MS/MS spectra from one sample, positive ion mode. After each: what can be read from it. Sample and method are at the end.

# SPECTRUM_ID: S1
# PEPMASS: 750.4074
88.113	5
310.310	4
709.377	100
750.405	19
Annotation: Low-mass fragments fit 88.113 C5H14N+. Ranked ion formulas (unconfirmed): C39H60NO13+ 0.08. RT 9.0 min.

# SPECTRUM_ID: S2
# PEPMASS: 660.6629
264.270	4
292.300	10 <C20H38N+>
360.352	3
361.354	6
362.355	5
642.633	100
660.660	55 <C44H86NO2+ precursor>
Annotation: Probably Cer 44:1;O2, C44H87NO3, as [M+H-H2O]+. Estimated probability 0.75. RT 9.2 min.

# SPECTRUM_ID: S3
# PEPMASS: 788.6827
184.072	3
489.391	10 <C31H53O4+>
491.407	12 <C31H55O4+>
493.422	3 <C31H57O4+>
517.424	3 <C33H57O4+>
547.471	2 <C35H63O4+>
573.484	7 <C37H65O4+>
601.514	27
771.641	4
788.672	100 <C49H90NO6+ precursor>
Annotation: Composition C49H90NO6+; not identified further. Class: Glycerolipids. Estimated probability 1.00. RT 9.4 min.

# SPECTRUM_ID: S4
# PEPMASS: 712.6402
411.348	8 <C25H47O4+>
439.377	34 <C27H51O4+>
467.411	19 <C29H55O4+>
495.439	54 <C31H59O4+>
523.475	9 <C33H63O4+>
551.503	6 <C35H67O4+>
712.644	100 <C43H86NO6+ precursor>
Annotation: Tentative composition C43H86NO6+. RT 9.5 min.

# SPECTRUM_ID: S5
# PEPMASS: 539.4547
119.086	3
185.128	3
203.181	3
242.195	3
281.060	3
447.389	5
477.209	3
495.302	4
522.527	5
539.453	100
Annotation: Low-mass fragments fit 119.086 C9H11+. RT 9.5 min.

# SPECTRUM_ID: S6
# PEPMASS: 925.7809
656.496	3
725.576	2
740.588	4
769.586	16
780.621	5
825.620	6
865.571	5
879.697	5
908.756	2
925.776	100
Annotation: Losses from the precursor: NH3 to 908.756. RT 9.6 min.

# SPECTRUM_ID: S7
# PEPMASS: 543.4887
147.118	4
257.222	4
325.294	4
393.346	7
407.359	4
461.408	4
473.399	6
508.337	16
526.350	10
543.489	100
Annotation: Tentative composition C40H63+. This scan alone may not settle the call. RT 9.6 min.

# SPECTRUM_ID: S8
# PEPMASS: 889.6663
88.114	8
574.490	1
575.499	1 <C39H68K+>
576.511	2
592.496	1
601.520	6 <C39H69O4+>
602.518	18
604.537	1
874.681	1
889.669	100 <C55H94KO6+ precursor>
Annotation: Tentative composition C55H94KO6+. RT 9.8 min.

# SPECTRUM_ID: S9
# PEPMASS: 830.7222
531.437	4
533.453	5 <C34H61O4+>
535.470	6 <C34H63O4+>
573.481	14
575.506	7 <C37H67O4+>
601.517	9 <C39H69O4+>
812.784	16
813.691	4 <C52H93O6+ (NH3 lost)>
823.673	5
830.719	100 <C52H96NO6+ precursor>
Annotation: Composition C52H96NO6+; not identified further. Class: Glycerolipids. Estimated probability 0.98. RT 9.9 min.

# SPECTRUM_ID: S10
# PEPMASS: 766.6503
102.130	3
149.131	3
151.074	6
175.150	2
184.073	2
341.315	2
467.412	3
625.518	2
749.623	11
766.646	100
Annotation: Losses from the precursor: NH3 to 749.623. RT 10.0 min.

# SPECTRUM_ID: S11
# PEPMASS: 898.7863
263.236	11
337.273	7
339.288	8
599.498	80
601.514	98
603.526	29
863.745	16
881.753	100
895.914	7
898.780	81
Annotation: Composition C57H104NO6+; not identified further. RT 10.2 min.

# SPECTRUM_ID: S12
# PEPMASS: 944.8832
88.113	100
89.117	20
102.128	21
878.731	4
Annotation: Low-mass fragments fit 102.128 C6H16N+, 88.113 C5H14N+. RT 10.2 min.

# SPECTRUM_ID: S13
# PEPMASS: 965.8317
59.064	5
603.539	3
880.701	5
880.745	80 <C56H98NO6+ (C5H11N lost)>
883.772	3
965.828	100 <C61H109N2O6+ precursor>
Annotation: Tentative composition C61H109N2O6+. Another ion of the same compound would help confirm this. Estimated probability 0.78. RT 10.4 min.

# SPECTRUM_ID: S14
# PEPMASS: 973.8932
88.113	2 <C5H14N+>
102.128	16 <C6H16N+>
103.132	2
848.543	1
905.756	1
970.613	1
973.894	100 <C61H117N2O6+ precursor>
Annotation: Tentative composition C61H117N2O6+. Another ion of the same compound would help confirm this. Estimated probability 0.51. RT 10.5 min.

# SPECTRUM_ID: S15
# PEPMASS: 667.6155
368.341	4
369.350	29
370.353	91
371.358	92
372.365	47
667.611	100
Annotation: Ranked ion formulas (unconfirmed): C44H79N2O2+ 0.11. RT 10.5 min.

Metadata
Source: Homo sapiens
Method: reversed-phase LC-MS, positive mode, QTOF
Clinical group: healthy control
Treatment: rest
Material: plasma
Data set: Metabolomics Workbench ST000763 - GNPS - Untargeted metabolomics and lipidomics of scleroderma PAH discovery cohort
